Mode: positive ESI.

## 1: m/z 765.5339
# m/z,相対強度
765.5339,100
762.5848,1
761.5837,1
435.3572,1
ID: Best ion formula, uncertain: C38H78NaO13+. Another ion of the same compound would help confirm this. Eluted at 7.0 min.

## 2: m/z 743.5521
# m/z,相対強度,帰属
743.5511,100,precursor
741.4813,4,
740.4872,5,
700.5271,5,
699.5171,3,
548.3380,4,
547.3347,11,
484.3660,7,
483.3599,6,
441.2711,11,
417.3232,4,
416.3248,18,
373.3336,6,
353.2220,4,
329.3056,17,C20H41O3+
309.1925,6,
286.2797,6,
285.2787,17,C18H37O2+
283.1814,5,
265.1664,10,
221.1377,13,C10H21O5+
178.1134,5,
177.1118,27,C8H17O4+
175.0963,6,C8H15O4+
141.1643,5,C10H21+
135.1018,4,C6H15O3+
134.0906,4,
133.0855,61,C6H13O3+
131.0695,6,C6H11O3+
127.1471,5,C9H19+
117.0930,4,
99.1170,5,C7H15+
90.0622,4,
89.0594,36,C4H9O2+
87.0425,8,
85.1006,5,C6H13+
ID: Ion C38H79O13+, likely [M+H]+ of C38H78O13; structure open. Eluted at 7.0 min.
Structure candidates for C38H78O13 [M+H]+, most likely first: CCCCCCCCCCCCCCOCCOCCOCCOCCOCCOCCOCCOCCOCCOCCOCCOCCO: 46% | not listed: 54%

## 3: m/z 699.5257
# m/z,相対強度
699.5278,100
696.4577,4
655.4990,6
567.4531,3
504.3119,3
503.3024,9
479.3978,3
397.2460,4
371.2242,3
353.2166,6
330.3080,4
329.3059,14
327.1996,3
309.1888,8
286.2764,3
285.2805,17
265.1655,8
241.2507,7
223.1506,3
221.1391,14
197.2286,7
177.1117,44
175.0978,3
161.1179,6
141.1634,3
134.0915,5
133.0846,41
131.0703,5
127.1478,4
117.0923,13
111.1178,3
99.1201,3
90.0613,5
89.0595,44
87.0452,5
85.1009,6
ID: Best ion formula, uncertain: C36H75O12+. A better scan would help confirm this. Eluted at 7.0 min.

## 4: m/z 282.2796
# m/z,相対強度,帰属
282.2795,100,precursor
266.2558,5,
265.2533,15,C18H33O+
248.2451,2,
247.2419,9,C18H31+
198.1862,2,
184.1714,2,
177.1628,2,
170.1546,4,C10H20NO+
163.1490,4,
156.1380,2,C9H18NO+
149.1322,3,C11H17+
142.1221,3,C8H16NO+
139.1126,2,
137.1328,2,C10H17+
135.1161,4,C10H15+
128.1072,5,C7H14NO+
125.1314,3,C9H17+
125.0963,2,C8H13O+
123.1184,3,
121.1015,5,C9H13+
114.0905,7,C6H12NO+
111.1155,5,
111.0808,4,C7H11O+
109.1010,3,C8H13+
107.0854,3,C8H11+
100.0763,4,C5H10NO+
97.1003,11,C7H13+
97.0649,4,C6H9O+
95.0848,5,C7H11+
93.0701,2,C7H9+
86.0590,2,C4H8NO+
85.1005,4,C6H13+
83.0855,11,C6H11+
81.0682,5,
79.0534,2,C6H7+
ID: Ion C18H36NO+, likely [M+H]+ of C18H35NO; structure open. Eluted at 7.1 min.

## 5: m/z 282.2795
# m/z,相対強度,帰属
282.2795,100,precursor
266.2535,2,
265.2527,14,C18H33O+
247.2427,9,C18H31+
240.2654,1,
226.2125,2,
212.1991,3,
198.1822,1,
184.1697,1,C11H22NO+
167.1433,1,C11H19O+
163.1472,2,
156.1388,2,C9H18NO+
153.1247,2,
149.1321,4,C11H17+
142.1246,2,
139.1117,2,C9H15O+
137.1350,2,
135.1168,5,C10H15+
128.1085,5,
125.0976,3,
123.1199,2,
121.1007,4,C9H13+
114.0895,5,
111.1157,4,C8H15+
111.0784,4,
109.0999,2,
107.0876,2,
100.0746,4,C5H10NO+
97.0999,8,
97.0652,3,C6H9O+
95.0840,4,
93.0707,2,C7H9+
86.0605,2,C4H8NO+
85.1006,1,C6H13+
83.0851,6,C6H11+
81.0686,5,
ID: Ion C18H36NO+, likely [M+H]+ of C18H35NO; structure open. A better scan would help confirm this. Eluted at 7.1 min.

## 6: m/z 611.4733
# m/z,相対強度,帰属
611.4722,100,precursor
608.4226,2,
567.4301,3,
523.4199,2,
417.2643,3,
416.2554,6,
415.2545,24,C18H39O10+
397.2405,2,
371.2288,5,
353.2195,3,
330.3070,4,
329.3040,23,C20H41O3+
327.2042,5,
309.1934,7,
286.2831,5,
285.2789,20,C18H37O2+
283.1736,4,C12H27O7+
265.1641,7,C12H25O6+
241.2543,7,
221.1385,12,C10H21O5+
197.2271,3,C14H29+
178.1143,4,
177.1112,40,C8H17O4+
161.1169,4,C8H17O3+
141.1660,2,
134.0906,5,
133.0853,67,C6H13O3+
131.0706,4,C6H11O3+
125.1315,2,
117.0872,5,
97.1004,3,C7H13+
90.0607,2,
89.0594,58,C4H9O2+
87.0424,3,
85.1015,7,C6H13+
83.0858,3,C6H11+
ID: Likely CCCCCCCCCCCCCCOCCOCCOCCOCCOCCOCCOCCOCCOCCO or a close isomer (C32H66O10, [M+H]+). Class: Organooxygen compounds. Eluted at 7.1 min.
Structure candidates for C32H66O10 [M+H]+, most likely first: CCCCCCCCCCCCCCOCCOCCOCCOCCOCCOCCOCCOCCOCCO: 72% | not listed: 28%

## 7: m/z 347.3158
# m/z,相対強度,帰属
347.3137,17,precursor
152.1007,7,
151.0970,100,C6H15O4+
141.1644,3,
133.0855,28,
113.1336,5,
90.0629,4,
89.0595,73,
85.1010,15,C6H13+
ID: Likely 2-[2-(2-tetradecoxyethoxy)ethoxy]ethanol, CCCCCCCCCCCCCCOCCOCCOCCO or a close isomer (C20H42O4, [M+H]+). Eluted at 7.2 min.
Structure candidates for C20H42O4 [M+H]+, most likely first: 2-[2-(2-tetradecoxyethoxy)ethoxy]ethanol, CCCCCCCCCCCCCCOCCOCCOCCO: 72% | not listed: 28%

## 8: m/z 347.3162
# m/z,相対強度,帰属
347.3132,21,precursor
285.2776,4,
197.2218,5,
152.0992,12,
151.0963,94,C6H15O4+
141.1623,4,
134.0899,3,
133.0844,29,
113.1351,5,
107.0723,8,
90.0627,9,
89.0590,100,
85.1006,16,C6H13+
ID: Ion C20H43O4+, likely [M+H]+ of C20H42O4; structure open. A better scan would help confirm this. Eluted at 7.2 min.
Structure candidates for C20H42O4 [M+H]+, most likely first: 2-[2-(2-tetradecoxyethoxy)ethoxy]ethanol, CCCCCCCCCCCCCCOCCOCCOCCO: 34% | 2-[2-(2-tetradecan-5-yloxyethoxy)ethoxy]ethanol, CCCCCCCCCC(CCCC)OCCOCCOCCO: 3% | not listed: 63%

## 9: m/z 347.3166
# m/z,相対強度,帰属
347.3141,28,precursor
285.2814,3,
197.2302,3,
152.1014,7,
151.0959,100,C6H15O4+
134.0881,4,
133.0863,42,
113.1311,7,
111.1159,4,
107.0699,6,C4H11O3+
99.1172,4,C7H15+
90.0618,8,
89.0594,83,
85.1001,18,C6H13+
ID: Likely 2-[2-(2-tetradecoxyethoxy)ethoxy]ethanol, CCCCCCCCCCCCCCOCCOCCOCCO or a close isomer (C20H42O4, [M+H]+). Eluted at 7.2 min.
Structure candidates for C20H42O4 [M+H]+, most likely first: 2-[2-(2-tetradecoxyethoxy)ethoxy]ethanol, CCCCCCCCCCCCCCOCCOCCOCCO: 72% | not listed: 28%

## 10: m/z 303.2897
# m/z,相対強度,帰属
303.2910,10,precursor
197.2361,3,
113.1326,6,C8H17+
108.0710,10,
107.0702,100,C4H11O3+
99.1134,5,
90.0638,3,
89.0586,37,
86.1047,5,
85.0995,10,
ID: Best ion formula, uncertain: C18H39O3+. A better scan would help confirm this. Eluted at 7.2 min.
Structure candidates for C18H38O3 [M+H]+, most likely first: 2-(2-tetradecoxyethoxy)ethanol, CCCCCCCCCCCCCCOCCOCCO: 10% | 2-methoxy-3-tetradecoxypropan-1-ol, CCCCCCCCCCCCCCOCC(CO)OC: 6% | 2-(2-tetradecan-4-yloxyethoxy)ethanol, CCCCCCCCCCC(CCC)OCCOCCO: 5% | 2-(2-tetradecan-7-yloxyethoxy)ethanol, CCCCCCCC(CCCCCC)OCCOCCO: 3% | 2-[2-(8-ethyldodecan-6-yloxy)ethoxy]ethanol, CCCCCC(CC(CC)CCCC)OCCOCCO: 3% | not listed: 73%

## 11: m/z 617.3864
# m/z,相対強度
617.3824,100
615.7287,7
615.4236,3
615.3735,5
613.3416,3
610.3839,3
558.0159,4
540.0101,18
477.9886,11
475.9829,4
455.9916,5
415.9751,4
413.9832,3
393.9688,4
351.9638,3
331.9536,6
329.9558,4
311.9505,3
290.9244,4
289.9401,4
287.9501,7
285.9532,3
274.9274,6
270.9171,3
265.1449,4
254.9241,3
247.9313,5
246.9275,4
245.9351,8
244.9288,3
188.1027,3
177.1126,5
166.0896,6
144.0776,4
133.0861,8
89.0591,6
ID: By mass alone: 133.0861 C6H13O3+, 89.0591 C4H9O2+. Commonly read as 133.0861 (polyethylene glycol unit), 89.0591 (polyethylene glycol unit), though other structures fit. Eluted at 7.2 min.

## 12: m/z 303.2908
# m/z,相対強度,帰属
298.1037,6,
289.7148,10,
286.2177,5,
279.1721,5,
173.1344,8,
169.0667,7,
167.9938,8,
127.1467,4,
126.0824,4,
111.1180,5,
108.0736,21,
107.0697,100,C4H11O3+
100.1184,6,
99.1167,6,C7H15+
90.0635,12,
89.0594,91,
ID: Best ion formula, uncertain: C18H39O3+. A better scan would help confirm this. Eluted at 7.2 min.
Structure candidates for C18H38O3 [M+H]+, most likely first: 2-(2-tetradecoxyethoxy)ethanol, CCCCCCCCCCCCCCOCCOCCO: 9% | 2-methoxy-3-tetradecoxypropan-1-ol, CCCCCCCCCCCCCCOCC(CO)OC: 5% | 2-(2-tetradecan-4-yloxyethoxy)ethanol, CCCCCCCCCCC(CCC)OCCOCCO: 4% | 2-(2-tetradecan-7-yloxyethoxy)ethanol, CCCCCCCC(CCCCCC)OCCOCCO: 3% | 2-[2-(8-ethyldodecan-6-yloxy)ethoxy]ethanol, CCCCCC(CC(CC)CCCC)OCCOCCO: 3% | not listed: 76%

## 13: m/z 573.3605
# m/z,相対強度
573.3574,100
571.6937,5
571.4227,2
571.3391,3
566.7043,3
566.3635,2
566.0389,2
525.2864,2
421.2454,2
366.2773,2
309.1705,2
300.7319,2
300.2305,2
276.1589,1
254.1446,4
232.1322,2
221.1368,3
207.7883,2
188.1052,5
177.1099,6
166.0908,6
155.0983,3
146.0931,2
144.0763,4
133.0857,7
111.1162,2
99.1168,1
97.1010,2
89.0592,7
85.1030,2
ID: By mass alone: 144.0763 C5H10N3O2+, 133.0857 C6H13O3+, 111.1162 C8H15+, 99.1168 C7H15+, 97.1010 C7H13+, 89.0592 C4H9O2+. Commonly read as 133.0857 (polyethylene glycol unit), 89.0592 (polyethylene glycol unit), though other structures fit. Eluted at 7.3 min.

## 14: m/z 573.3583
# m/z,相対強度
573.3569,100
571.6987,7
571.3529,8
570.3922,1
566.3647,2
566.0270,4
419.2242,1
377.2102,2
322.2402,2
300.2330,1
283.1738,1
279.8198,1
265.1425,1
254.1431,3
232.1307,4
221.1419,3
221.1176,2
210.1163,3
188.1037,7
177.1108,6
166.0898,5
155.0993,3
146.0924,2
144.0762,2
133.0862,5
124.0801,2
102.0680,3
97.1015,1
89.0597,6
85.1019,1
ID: By mass alone: 144.0762 C5H10N3O2+, 133.0862 C6H13O3+, 97.1015 C7H13+, 89.0597 C4H9O2+. Commonly read as 133.0862 (polyethylene glycol unit), 89.0597 (polyethylene glycol unit), though other structures fit. Eluted at 7.3 min.

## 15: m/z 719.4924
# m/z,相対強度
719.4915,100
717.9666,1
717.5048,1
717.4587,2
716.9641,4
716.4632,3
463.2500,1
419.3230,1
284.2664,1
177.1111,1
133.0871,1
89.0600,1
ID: Best ion formula, uncertain: C36H72NaO12+. Eluted at 7.3 min.
